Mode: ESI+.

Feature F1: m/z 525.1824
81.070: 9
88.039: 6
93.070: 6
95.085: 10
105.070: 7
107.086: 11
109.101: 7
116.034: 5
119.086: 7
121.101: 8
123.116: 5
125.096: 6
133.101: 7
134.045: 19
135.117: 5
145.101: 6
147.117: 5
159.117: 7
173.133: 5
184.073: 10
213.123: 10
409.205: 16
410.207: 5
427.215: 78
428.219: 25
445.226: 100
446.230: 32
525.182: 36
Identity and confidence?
Precursor loses SO3 to 445.226. By mass alone: 159.117 C12H15+, 145.101 C11H13+, 135.117 C10H15+, 119.086 C9H11+, 116.034 C4H6NO3+, 109.101 C8H13+, 107.086 C8H11+, 105.070 C8H9+, 95.085 C7H11+, 93.070 C7H9+, 88.039 C3H6NO2+, 81.070 C6H9+. RT = 3.6 min

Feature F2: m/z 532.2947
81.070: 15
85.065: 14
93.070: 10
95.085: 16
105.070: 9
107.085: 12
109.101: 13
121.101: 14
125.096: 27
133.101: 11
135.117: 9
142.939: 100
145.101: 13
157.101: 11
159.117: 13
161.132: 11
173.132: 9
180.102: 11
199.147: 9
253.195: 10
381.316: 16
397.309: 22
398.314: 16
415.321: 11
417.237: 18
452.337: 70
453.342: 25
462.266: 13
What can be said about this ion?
Precursor loses SO3 to 452.337. By mass alone: 173.132 C13H17+, 161.132 C12H17+, 159.117 C12H15+, 157.101 C12H13+, 145.101 C11H13+, 135.117 C10H15+, 109.101 C8H13+, 107.085 C8H11+, 105.070 C8H9+, 95.085 C7H11+, 93.070 C7H9+, 81.070 C6H9+. RT = 3.6 min

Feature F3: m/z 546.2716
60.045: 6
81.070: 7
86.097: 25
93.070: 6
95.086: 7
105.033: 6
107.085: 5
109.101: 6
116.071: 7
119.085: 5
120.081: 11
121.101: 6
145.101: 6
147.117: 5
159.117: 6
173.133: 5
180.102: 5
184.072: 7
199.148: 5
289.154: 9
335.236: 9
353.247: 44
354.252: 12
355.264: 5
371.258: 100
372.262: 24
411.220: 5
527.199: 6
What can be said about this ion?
Tentative composition C26H44NO9S+. Estimated probability 0.52. RT = 3.6 min.
Annotated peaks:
- 81.070 C6H9+
- 93.070 C7H9+
- 95.086 C7H11+
- 105.033 C7H5O+
- 107.085 C8H11+
- 109.101 C8H13+
- 119.085 C9H11+
- 145.101 C11H13+
- 147.117 C11H15+
- 159.117 C12H15+
- 173.133 C13H17+
- 180.102 C10H14NO2+
- 199.148 C15H19+
- 335.236 C24H31O+
- 353.247 C24H33O2+ loss of C2H11NO7S
- 355.264 C24H35O2+ loss of C2H9NO7S
- 371.258 C24H35O3+ loss of C2H9NO6S
- 411.220 C22H35O5S+ loss of C4H9NO4

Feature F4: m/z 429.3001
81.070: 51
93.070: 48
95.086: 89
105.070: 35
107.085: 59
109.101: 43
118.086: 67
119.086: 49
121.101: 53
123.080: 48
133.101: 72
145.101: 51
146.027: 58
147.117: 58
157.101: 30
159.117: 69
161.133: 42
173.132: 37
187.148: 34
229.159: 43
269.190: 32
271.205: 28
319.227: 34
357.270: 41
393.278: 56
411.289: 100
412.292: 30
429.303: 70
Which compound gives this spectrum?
Precursor loses H2O to 411.289, 2 H2O to 393.278. By mass alone: 173.132 C13H17+, 161.133 C12H17+, 159.117 C12H15+, 157.101 C12H13+, 147.117 C11H15+, 145.101 C11H13+, 119.086 C9H11+, 118.086 C5H12NO2+, 109.101 C8H13+, 107.085 C8H11+, 105.070 C8H9+, 95.086 C7H11+, 93.070 C7H9+, 81.070 C6H9+. RT = 3.6 min

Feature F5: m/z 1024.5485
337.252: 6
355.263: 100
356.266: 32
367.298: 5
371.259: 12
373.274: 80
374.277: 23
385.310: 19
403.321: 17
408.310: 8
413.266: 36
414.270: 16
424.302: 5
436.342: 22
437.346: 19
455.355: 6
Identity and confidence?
Tentative composition C47H78N9O16+. Another ion of the same compound would help confirm this. Estimated probability 0.52. RT = 3.6 min.
Annotated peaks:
- 337.252 C24H33O+
- 355.263 C24H35O2+
- 373.274 C24H37O3+
- 385.310 C26H41O2+
- 403.321 C26H43O3+
- 455.355 C19H47N6O6+

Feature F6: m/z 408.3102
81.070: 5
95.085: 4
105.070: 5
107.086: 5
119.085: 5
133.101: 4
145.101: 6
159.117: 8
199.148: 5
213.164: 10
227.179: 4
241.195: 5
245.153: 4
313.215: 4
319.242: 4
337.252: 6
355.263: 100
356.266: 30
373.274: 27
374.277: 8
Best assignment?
[M+NH4]+ of C24H38O4; a weak lead is 7alpha-hydroxy-3-oxo-5beta-cholan-24-oate, CC(CCC(=O)O)C1CCC2C3C(O)CC4CC(=O)CCC4(C)C3CCC12C or something close to it. Class: Steroids and steroid derivatives. Estimated probability 0.69. RT = 3.6 min.
Structure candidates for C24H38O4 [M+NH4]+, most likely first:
- 30% Apocholic acid, CC(CCC(=O)O)C1CCC2=C3CCC4CC(O)CCC4(C)C3CC(O)C21C
- 12% 7alpha-hydroxy-3-oxo-5beta-cholan-24-oate, CC(CCC(=O)O)C1CCC2C3C(O)CC4CC(=O)CCC4(C)C3CCC12C
- 58% not listed
Annotated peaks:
- 81.070 C6H9+
- 95.085 C7H11+
- 105.070 C8H9+
- 107.086 C8H11+
- 119.085 C9H11+
- 145.101 C11H13+
- 159.117 C12H15+
- 199.148 C15H19+
- 213.164 C16H21+ loss of C8H21NO4
- 313.215 C21H29O2+ loss of C3H13NO2
- 319.242 C24H31+ loss of H11NO4
- 337.252 C24H33O+ loss of H9NO3
- 355.263 C24H35O2+ loss of 2 H2O + NH3
- 373.274 C24H37O3+ loss of H2O + NH3

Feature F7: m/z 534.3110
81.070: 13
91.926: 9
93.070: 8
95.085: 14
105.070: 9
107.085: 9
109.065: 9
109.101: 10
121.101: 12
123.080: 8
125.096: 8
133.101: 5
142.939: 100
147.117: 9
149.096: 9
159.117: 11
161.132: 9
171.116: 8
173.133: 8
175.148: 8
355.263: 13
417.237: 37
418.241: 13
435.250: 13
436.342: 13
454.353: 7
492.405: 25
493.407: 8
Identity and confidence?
By mass alone: 173.133 C13H17+, 171.116 C13H15+, 161.132 C12H17+, 159.117 C12H15+, 147.117 C11H15+, 125.096 C8H13O+, 109.101 C8H13+, 107.085 C8H11+, 105.070 C8H9+, 95.085 C7H11+, 93.070 C7H9+, 81.070 C6H9+. RT = 3.7 min

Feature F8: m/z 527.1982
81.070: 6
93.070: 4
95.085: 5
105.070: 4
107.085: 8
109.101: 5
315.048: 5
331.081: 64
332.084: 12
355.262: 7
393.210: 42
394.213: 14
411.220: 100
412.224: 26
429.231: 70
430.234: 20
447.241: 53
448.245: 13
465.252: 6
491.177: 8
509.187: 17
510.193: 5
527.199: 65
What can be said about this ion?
Ranked ion formulas (unconfirmed): C23H35N4O6S2+, score 0.10. Precursor loses H2O to 509.187, SO3 to 447.241. By mass alone: 107.085 C8H11+, 81.070 C6H9+. RT = 3.7 min

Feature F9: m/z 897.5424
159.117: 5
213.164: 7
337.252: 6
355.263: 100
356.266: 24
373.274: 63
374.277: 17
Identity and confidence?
Tentative composition C48H78N2NaO12+. Another ion of the same compound would help confirm this. Estimated probability 0.75. RT = 3.7 min.
Annotated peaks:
- 159.117 C12H15+
- 213.164 C16H21+
- 355.263 C24H35O2+
- 373.274 C24H37O3+

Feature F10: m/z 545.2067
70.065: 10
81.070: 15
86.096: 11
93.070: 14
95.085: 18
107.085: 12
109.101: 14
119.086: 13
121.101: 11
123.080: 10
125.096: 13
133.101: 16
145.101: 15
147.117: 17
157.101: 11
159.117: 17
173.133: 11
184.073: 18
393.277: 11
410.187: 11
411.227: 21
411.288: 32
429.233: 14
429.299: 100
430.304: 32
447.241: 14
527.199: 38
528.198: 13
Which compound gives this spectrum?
By mass alone: 173.133 C13H17+, 159.117 C12H15+, 157.101 C12H13+, 147.117 C11H15+, 145.101 C11H13+, 119.086 C9H11+, 109.101 C8H13+, 107.085 C8H11+, 95.085 C7H11+, 93.070 C7H9+, 86.096 C5H12N+, 81.070 C6H9+, 70.065 C4H8N+. RT = 3.7 min

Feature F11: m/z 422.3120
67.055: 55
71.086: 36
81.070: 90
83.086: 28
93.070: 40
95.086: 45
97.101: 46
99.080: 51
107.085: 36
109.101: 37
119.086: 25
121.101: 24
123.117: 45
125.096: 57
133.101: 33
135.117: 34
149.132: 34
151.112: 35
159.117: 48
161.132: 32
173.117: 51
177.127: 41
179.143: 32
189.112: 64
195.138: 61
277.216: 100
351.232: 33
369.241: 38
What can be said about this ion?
Likely the lipid MG 18:1;O3 (C21H40O7, [M+NH4]+). Estimated probability 0.83. RT = 3.7 min.
Annotated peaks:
- 67.055 C5H7+
- 71.086 C5H11+
- 81.070 C6H9+
- 83.086 C6H11+
- 93.070 C7H9+
- 95.086 C7H11+
- 97.101 C7H13+
- 99.080 C6H11O+
- 107.085 C8H11+
- 109.101 C8H13+
- 119.086 C9H11+
- 123.117 C9H15+
- 125.096 C8H13O+
- 135.117 C10H15+
- 149.132 C11H17+
- 151.112 C10H15O+
- 159.117 C12H15+
- 161.132 C12H17+
- 173.117 C9H17O3+
- 177.127 C12H17O+
- 179.143 C12H19O+
- 189.112 C9H17O4+
- 195.138 C12H19O2+
- 277.216 C18H29O2+ loss of C3H15NO5

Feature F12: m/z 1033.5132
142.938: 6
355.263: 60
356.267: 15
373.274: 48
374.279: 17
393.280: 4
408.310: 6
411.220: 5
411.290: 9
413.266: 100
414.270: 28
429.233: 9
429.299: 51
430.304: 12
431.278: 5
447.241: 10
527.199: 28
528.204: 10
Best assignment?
Tentative composition C50H81O22+. A better scan would help confirm this. Estimated probability 0.73. RT = 3.7 min.
Annotated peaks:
- 355.263 C24H35O2+
- 373.274 C24H37O3+
- 393.280 C27H37O2+
- 411.220 C18H35O10+
- 411.290 C27H39O3+
- 413.266 C26H37O4+
- 429.233 C18H37O11+
- 429.299 C27H41O4+
- 431.278 C26H39O5+
- 447.241 C18H39O12+

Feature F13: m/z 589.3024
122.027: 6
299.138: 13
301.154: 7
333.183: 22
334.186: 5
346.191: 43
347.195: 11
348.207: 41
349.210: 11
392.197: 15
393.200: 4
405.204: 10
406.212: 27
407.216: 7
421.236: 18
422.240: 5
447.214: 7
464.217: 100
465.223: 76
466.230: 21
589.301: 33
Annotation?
C33H41N4O6+; most likely C33H40N4O6 as [M+H]+. No structure assigned. Class: Tetrapyrroles and derivatives. Estimated probability 0.83. RT = 3.7 min.
Structure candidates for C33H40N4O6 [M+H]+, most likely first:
- 10% CC=C1C(=CC2=NC(=Cc3[nH]c(CC4NC(=O)C(CC)=C4C)c(C)c3CCC(=O)O)C(CCC(=O)O)=C2C)NC(=O)C1C (in silico)
- 90% not listed
Annotated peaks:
- 299.138 C17H19N2O3+
- 301.154 C17H21N2O3+
- 346.191 C22H24N3O+
- 348.207 C22H26N3O+
- 392.197 C23H26N3O3+ loss of C10H15NO3
- 406.212 C24H28N3O3+ loss of C9H13NO3
- 447.214 C28H31O5+ loss of C5H10N4O
- 464.217 C26H30N3O5+ loss of C7H11NO
- 465.223 C26H31N3O5+•
- 589.301 precursor

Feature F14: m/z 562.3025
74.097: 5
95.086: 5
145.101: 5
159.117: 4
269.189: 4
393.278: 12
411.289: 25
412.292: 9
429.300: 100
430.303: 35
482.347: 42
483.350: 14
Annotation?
Tentative composition C27H48NO9S+. RT = 3.7 min

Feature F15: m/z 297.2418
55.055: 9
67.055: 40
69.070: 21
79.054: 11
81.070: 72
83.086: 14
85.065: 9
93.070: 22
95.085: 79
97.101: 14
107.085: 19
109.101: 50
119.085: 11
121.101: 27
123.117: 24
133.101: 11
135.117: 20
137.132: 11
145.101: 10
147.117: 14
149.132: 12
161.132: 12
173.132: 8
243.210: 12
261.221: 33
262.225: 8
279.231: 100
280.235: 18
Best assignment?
Tentatively the lipid FA 18:1;O2 (C18H34O4, [M+H-H2O]+). Estimated probability 0.55. RT = 3.7 min.
Annotated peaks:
- 55.055 C4H7+
- 67.055 C5H7+
- 69.070 C5H9+
- 79.054 C6H7+
- 81.070 C6H9+
- 83.086 C6H11+
- 85.065 C5H9O+
- 93.070 C7H9+
- 95.085 C7H11+
- 97.101 C7H13+
- 107.085 C8H11+ loss of C10H22O3
- 109.101 C8H13+ loss of C10H20O3
- 119.085 C9H11+ loss of C9H22O3
- 123.117 C9H15+ loss of C9H18O3
- 135.117 C10H15+ loss of C8H18O3
- 137.132 C10H17+ loss of C8H16O3
- 145.101 C11H13+ loss of C7H20O3
- 147.117 C11H15+ loss of C7H18O3
- 149.132 C11H17+ loss of C7H16O3
- 161.132 C12H17+ loss of C6H16O3
- 243.210 C18H27+ loss of 3 H2O
- 261.221 C18H29O+ loss of 2 H2O
- 279.231 C18H31O2+ loss of H2O

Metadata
Species: Mus musculus
MS platform: Q Exactive
Study design: Untargeted metabolomics of mice exposed to sleep disruption.
Preparation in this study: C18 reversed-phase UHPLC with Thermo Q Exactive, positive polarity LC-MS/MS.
Treatment: sleep disruption (group not specified)
Strain: C57BL/6N
Method: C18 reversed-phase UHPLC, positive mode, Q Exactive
Title: ONR MouseStudy
